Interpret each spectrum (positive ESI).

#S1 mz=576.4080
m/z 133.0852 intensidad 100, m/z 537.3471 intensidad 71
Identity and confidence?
Likely siloxane background ion. A better scan would help confirm this. Elutes at 11.4 min.

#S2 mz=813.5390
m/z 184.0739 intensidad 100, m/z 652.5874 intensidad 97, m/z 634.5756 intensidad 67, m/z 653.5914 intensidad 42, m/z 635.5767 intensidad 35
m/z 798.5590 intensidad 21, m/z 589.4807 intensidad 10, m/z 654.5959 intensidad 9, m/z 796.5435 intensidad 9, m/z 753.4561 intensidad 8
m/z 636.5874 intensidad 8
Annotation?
Likely siloxane background ion. A better scan would help confirm this. Elutes at 10.2 min.

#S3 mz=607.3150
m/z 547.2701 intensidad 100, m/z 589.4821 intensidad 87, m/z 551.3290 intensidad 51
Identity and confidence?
Likely siloxane background ion. A better scan would help confirm this. Elutes at 10.8 min.

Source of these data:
Sample origin: Camellia sinensis
Run details: material: green tea
Study: Interlaboratory Comparison of Untargeted Mass Spectrometry Data Uncovers Underlying Causes for Variability
